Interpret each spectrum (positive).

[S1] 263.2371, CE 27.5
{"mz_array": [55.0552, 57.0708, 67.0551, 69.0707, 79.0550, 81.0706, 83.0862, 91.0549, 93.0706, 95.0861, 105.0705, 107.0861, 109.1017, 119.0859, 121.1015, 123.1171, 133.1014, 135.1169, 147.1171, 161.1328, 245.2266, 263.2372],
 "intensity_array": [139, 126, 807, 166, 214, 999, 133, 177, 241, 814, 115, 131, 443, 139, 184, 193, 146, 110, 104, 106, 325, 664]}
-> The ion is C18H31O+. Class: Fatty Acyls.
Peak formulas, by exact mass: 263.2372: C18H31O+ (precursor); 245.2266: C18H29+; 161.1328: C12H17+; 147.1171: C11H15+; 135.1169: C10H15+; 133.1014: C10H13+; 123.1171: C9H15+; 121.1015: C9H13+; 119.0859: C9H11+; 109.1017: C8H13+; 107.0861: C8H11+; 105.0705: C8H9+; 95.0861: C7H11+; 93.0706: C7H9+; 91.0549: C7H7+; 83.0862: C6H11+; 81.0706: C6H9+; 79.0550: C6H7+; 69.0707: C5H9+; 67.0551: C5H7+; 57.0708: C4H9+; 55.0552: C4H7+

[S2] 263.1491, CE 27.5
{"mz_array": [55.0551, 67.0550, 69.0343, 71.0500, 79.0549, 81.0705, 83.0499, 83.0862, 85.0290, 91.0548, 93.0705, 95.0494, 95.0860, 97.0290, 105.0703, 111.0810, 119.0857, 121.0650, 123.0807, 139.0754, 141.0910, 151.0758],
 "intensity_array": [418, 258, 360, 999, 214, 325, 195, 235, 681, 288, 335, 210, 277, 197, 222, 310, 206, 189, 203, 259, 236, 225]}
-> C12H23O6+; most likely C12H22O6 as [M+H]+. No structure assigned.
Peak formulas, by exact mass: 151.0758: C9H11O2+; 141.0910: C8H13O2+; 139.0754: C8H11O2+; 123.0807: C8H11O+; 121.0650: C8H9O+; 119.0857: C9H11+; 111.0810: C7H11O+; 105.0703: C8H9+; 97.0290: C5H5O2+; 95.0860: C7H11+; 95.0494: C6H7O+; 93.0705: C7H9+; 91.0548: C7H7+; 85.0290: C4H5O2+; 83.0862: C6H11+; 83.0499: C5H7O+; 81.0705: C6H9+; 79.0549: C6H7+; 71.0500: C4H7O+; 69.0343: C4H5O+; 67.0550: C5H7+; 55.0551: C4H7+

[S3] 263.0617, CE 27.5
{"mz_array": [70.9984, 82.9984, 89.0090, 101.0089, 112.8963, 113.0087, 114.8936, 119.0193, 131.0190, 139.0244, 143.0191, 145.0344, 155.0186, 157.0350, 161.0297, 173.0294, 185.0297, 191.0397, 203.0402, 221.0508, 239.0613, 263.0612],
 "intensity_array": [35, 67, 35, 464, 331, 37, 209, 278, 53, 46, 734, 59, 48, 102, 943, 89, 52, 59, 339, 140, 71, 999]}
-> Losses from the precursor: C2H2O to 221.0508, C2H4O2 to 203.0402, C6H10O5 to 101.0089. No formula scored well. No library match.

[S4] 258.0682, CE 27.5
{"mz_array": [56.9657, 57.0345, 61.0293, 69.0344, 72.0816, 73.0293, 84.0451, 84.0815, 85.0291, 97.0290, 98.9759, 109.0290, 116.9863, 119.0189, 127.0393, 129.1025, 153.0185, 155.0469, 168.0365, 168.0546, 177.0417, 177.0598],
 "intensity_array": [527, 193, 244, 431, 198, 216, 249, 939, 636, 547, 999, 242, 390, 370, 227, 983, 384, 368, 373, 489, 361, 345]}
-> No formula scored well. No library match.

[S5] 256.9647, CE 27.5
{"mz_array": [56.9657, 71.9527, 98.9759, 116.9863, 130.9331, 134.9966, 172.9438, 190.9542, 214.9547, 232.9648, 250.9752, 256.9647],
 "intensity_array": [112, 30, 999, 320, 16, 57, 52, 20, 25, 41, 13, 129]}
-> Likely inorganic or metal-containing ion.

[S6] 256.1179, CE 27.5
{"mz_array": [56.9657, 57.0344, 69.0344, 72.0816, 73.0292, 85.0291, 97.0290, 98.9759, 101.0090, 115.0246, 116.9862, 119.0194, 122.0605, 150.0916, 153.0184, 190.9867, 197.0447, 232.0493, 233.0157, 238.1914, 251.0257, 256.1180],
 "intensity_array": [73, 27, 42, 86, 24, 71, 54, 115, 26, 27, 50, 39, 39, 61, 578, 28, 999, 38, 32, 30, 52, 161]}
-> Best ion formula, uncertain: C12H18NO5+.
Peak formulas, by exact mass: 256.1180: C12H18NO5+ (precursor); 197.0447: C9H9O5+; 153.0184: C7H5O4+; 150.0916: C9H12NO+; 97.0290: C5H5O2+; 85.0291: C4H5O2+; 72.0816: C4H10N+; 69.0344: C4H5O+

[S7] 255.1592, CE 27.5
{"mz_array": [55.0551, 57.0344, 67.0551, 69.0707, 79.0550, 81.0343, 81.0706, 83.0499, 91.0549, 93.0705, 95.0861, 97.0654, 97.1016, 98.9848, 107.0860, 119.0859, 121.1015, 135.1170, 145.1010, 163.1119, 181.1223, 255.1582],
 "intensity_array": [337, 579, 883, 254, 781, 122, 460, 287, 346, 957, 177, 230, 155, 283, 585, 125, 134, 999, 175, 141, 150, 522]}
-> C14H23O4+; most likely C14H22O4 as [M+H]+. No structure assigned.
Peak formulas, by exact mass: 255.1582: C14H23O4+ (precursor); 181.1223: C11H17O2+; 163.1119: C11H15O+; 145.1010: C11H13+; 135.1170: C10H15+; 121.1015: C9H13+; 119.0859: C9H11+; 107.0860: C8H11+; 97.1016: C7H13+; 97.0654: C6H9O+; 95.0861: C7H11+; 93.0705: C7H9+; 91.0549: C7H7+; 83.0499: C5H7O+; 81.0706: C6H9+; 81.0343: C5H5O+; 79.0550: C6H7+; 69.0707: C5H9+; 67.0551: C5H7+; 57.0344: C3H5O+; 55.0551: C4H7+

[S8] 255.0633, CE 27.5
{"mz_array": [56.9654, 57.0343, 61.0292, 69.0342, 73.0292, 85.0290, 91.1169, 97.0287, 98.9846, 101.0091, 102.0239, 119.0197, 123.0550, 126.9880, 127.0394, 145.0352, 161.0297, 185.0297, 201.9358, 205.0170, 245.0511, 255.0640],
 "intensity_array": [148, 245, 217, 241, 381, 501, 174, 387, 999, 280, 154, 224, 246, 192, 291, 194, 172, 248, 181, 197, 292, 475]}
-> Small ions: 127.0394 C6H7O3+, 123.0550 C6H7N2O+, 97.0287 C5H5O2+, 85.0290 C4H5O2+. No formula scored well. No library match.

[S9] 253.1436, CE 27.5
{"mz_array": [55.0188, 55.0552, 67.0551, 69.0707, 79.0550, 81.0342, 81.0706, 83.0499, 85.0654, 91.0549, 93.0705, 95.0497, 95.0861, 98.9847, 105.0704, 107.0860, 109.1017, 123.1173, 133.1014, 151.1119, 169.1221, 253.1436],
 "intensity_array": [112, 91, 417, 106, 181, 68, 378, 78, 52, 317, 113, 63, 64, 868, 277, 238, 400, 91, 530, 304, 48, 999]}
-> The ion is C14H21O4+.
Peak formulas, by exact mass: 253.1436: C14H21O4+ (precursor); 169.1221: C10H17O2+; 151.1119: C10H15O+; 133.1014: C10H13+; 123.1173: C9H15+; 109.1017: C8H13+; 107.0860: C8H11+; 105.0704: C8H9+; 95.0861: C7H11+; 95.0497: C6H7O+; 93.0705: C7H9+; 91.0549: C7H7+; 85.0654: C5H9O+; 83.0499: C5H7O+; 81.0706: C6H9+; 81.0342: C5H5O+; 79.0550: C6H7+; 69.0707: C5H9+; 67.0551: C5H7+; 55.0552: C4H7+; 55.0188: C3H3O+

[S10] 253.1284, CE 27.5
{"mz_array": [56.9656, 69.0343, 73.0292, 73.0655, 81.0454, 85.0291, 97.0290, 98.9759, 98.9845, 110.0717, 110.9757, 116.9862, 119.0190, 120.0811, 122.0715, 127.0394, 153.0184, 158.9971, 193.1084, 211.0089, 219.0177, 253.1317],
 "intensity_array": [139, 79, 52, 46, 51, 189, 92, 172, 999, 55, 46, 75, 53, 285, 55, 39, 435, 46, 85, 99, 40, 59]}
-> Small ions: 122.0715 C6H8N3+, 120.0811 C8H10N+, 110.0717 C5H8N3+, 81.0454 C4H5N2+. Possible markers: 120.0811 (phenylalanine immonium). No formula scored well. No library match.

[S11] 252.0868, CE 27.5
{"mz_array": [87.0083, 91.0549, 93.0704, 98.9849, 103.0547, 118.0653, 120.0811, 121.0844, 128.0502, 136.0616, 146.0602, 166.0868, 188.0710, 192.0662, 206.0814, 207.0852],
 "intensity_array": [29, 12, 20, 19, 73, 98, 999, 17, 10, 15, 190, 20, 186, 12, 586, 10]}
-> Likely n-carboxyacetyl-d-phenylalanine, O=C(O)CC(=O)NC(Cc1ccccc1)C(=O)O (C12H13NO5, [M+H]+).
Peak formulas, by exact mass: 206.0814: C11H12NO3+; 188.0710: C11H10NO2+; 146.0602: C9H8NO+; 120.0811: C8H10N+ phenylalanine immonium; 118.0653: C8H8N+; 103.0547: C8H7+
Candidates for C12H13NO5 [M+H]+, with the chance of each: n-carboxyacetyl-d-phenylalanine, O=C(O)CC(=O)NC(Cc1ccccc1)C(=O)O 75%; none of these 25%

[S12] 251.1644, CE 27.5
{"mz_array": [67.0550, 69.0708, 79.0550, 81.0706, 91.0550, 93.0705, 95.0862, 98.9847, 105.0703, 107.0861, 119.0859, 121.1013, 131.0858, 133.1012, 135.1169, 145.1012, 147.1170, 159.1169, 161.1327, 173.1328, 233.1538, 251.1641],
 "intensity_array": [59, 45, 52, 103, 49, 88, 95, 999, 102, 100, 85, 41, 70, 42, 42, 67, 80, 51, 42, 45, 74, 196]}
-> The ion is C15H23O3+. Much of the strong signal is not assigned to this ion.

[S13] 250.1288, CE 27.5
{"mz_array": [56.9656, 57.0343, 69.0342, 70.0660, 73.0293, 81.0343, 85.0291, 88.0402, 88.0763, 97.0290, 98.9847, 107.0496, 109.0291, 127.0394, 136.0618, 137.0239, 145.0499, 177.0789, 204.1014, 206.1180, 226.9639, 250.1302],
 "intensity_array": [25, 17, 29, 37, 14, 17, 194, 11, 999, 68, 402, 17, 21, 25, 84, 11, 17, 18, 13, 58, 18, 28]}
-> C10H20NO6+; most likely C10H19NO6 as [M+H]+. No structure assigned.
Peak formulas, by exact mass: 250.1302: C10H20NO6+ (precursor); 97.0290: C5H5O2+; 88.0763: C4H10NO+; 85.0291: C4H5O2+

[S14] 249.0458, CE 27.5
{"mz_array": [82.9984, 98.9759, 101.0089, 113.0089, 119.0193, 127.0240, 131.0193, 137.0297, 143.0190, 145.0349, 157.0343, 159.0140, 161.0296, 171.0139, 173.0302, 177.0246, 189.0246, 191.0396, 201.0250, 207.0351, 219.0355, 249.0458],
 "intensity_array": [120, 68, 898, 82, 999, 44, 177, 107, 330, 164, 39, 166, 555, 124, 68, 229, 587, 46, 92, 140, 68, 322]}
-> Losses from the precursor: C2H2O to 207.0351, C2H4O2 to 189.0246. No formula scored well. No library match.

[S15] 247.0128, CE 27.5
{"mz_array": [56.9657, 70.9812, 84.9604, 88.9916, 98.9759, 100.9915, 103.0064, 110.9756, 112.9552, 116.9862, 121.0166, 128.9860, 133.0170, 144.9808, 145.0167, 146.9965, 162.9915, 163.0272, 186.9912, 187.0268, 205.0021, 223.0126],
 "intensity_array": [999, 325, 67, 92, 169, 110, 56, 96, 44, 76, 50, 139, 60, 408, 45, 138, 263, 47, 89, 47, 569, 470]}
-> Reads as calcium adduct ion (CaC7H11O7+).

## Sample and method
Species named by the depositors: Toxicodendron succedaneum
Acquired on: Q Exactive
Title: Reference metabolome of Toxicodendron succedaneum, several tissues, redundant spectra removed
